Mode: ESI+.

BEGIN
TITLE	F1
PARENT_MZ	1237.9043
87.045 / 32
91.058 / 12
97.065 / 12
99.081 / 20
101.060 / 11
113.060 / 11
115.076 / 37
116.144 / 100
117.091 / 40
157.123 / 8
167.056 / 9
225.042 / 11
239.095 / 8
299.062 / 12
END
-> Fragments with one fitting formula: 116.144 C7H18N+, 87.045 C4H7O2+. Retention 5156 s.

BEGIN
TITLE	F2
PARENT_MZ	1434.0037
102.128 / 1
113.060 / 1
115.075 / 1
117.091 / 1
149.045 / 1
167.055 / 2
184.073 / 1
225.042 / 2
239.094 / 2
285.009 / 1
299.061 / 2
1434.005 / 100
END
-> Reads as siloxane background ion. Estimated probability 0.95. Retention 5136 s.

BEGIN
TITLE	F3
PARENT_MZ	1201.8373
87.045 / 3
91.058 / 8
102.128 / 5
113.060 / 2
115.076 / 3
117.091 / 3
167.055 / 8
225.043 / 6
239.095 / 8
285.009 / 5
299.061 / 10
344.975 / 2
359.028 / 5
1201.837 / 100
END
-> Reads as siloxane background ion. Estimated probability 0.95. Retention 5156 s.

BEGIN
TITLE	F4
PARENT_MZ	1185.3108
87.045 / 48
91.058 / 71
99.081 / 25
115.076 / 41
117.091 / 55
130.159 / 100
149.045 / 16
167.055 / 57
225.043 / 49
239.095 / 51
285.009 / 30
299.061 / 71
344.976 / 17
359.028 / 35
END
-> Reads as siloxane background ion. Estimated probability 0.95. Retention 5144 s.

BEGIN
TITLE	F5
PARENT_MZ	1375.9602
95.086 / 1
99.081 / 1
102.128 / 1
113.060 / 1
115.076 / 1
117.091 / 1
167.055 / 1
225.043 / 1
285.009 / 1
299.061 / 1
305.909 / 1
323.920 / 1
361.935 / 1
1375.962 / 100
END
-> Reads as siloxane background ion. Estimated probability 0.95. Retention 5149 s.

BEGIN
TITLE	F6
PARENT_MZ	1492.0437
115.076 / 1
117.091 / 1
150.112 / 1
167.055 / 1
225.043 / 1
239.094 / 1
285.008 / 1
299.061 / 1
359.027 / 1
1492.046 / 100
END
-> Reads as siloxane background ion. Estimated probability 0.95. Retention 5148 s.

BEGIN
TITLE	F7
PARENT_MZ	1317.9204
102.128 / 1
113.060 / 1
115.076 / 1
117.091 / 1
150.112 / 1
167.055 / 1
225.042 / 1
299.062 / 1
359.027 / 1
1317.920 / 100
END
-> Reads as siloxane background ion. Estimated probability 0.95. Retention 5138 s.

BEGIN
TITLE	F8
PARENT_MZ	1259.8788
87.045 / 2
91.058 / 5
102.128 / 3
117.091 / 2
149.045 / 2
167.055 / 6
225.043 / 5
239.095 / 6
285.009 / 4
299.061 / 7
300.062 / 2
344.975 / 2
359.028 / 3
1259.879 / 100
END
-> Reads as siloxane background ion. Estimated probability 0.95. Retention 5164 s.

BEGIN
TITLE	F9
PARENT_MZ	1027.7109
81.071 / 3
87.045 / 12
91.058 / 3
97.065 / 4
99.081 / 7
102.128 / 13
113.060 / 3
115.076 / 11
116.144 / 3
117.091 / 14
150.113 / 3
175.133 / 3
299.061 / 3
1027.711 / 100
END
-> Ion formula probably C51H104NaO18+. Estimated probability 0.50. Retention 5145 s.
Peak assignments: m/z 81.071 C6H9+; m/z 87.045 C4H7O2+; m/z 97.065 C6H9O+; m/z 99.081 C6H11O+; m/z 113.060 C6H9O2+; m/z 115.076 C6H11O2+; m/z 117.091 C6H13O2+; m/z 175.133 C9H19O3+; m/z 1027.711 C51H104NaO18+ precursor

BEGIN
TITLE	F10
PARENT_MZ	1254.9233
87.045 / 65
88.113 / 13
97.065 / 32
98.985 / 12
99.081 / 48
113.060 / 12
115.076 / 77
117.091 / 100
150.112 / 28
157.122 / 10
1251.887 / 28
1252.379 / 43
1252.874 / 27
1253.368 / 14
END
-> Fragments with one fitting formula: 150.112 C6H16NO3+, 88.113 C5H14N+, 87.045 C4H7O2+. Retention 5159 s.

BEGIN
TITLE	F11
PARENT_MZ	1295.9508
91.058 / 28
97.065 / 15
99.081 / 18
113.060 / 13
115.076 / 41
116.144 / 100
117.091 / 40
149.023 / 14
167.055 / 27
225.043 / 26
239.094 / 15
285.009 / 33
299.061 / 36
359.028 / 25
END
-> Fragments with one fitting formula: 116.144 C7H18N+. Retention 5134 s.

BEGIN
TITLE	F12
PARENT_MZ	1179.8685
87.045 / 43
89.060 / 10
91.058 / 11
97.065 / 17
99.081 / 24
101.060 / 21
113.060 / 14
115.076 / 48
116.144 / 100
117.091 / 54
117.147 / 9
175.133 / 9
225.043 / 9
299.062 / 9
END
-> Fragments with one fitting formula: 116.144 C7H18N+, 89.060 C4H9O2+, 87.045 C4H7O2+. Retention 5142 s.

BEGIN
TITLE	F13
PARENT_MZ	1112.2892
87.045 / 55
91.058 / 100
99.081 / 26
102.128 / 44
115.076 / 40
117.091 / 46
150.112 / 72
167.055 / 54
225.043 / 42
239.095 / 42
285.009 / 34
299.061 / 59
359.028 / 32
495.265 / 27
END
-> Fragments with one fitting formula: 150.112 C6H16NO3+, 102.128 C6H16N+, 87.045 C4H7O2+. Retention 5162 s.

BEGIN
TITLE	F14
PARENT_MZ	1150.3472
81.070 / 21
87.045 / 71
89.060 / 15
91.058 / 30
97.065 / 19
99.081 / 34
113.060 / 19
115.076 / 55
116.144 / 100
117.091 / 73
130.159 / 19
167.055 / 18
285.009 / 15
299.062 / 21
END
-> Fragments with one fitting formula: 130.159 C8H20N+, 116.144 C7H18N+, 89.060 C4H9O2+, 87.045 C4H7O2+. Retention 5132 s.

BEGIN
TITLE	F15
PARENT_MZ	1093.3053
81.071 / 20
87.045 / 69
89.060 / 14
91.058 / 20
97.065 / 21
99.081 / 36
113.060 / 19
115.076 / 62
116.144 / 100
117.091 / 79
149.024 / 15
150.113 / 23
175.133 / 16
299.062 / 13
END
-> Fragments with one fitting formula: 150.113 C6H16NO3+, 116.144 C7H18N+, 89.060 C4H9O2+, 87.045 C4H7O2+, 81.071 C6H9+. Retention 5157 s.

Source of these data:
Organism or sample type: Theonella swinhoei
Mass spectrometer: Q Exactive
Run details: strain: yellow chemotype
Data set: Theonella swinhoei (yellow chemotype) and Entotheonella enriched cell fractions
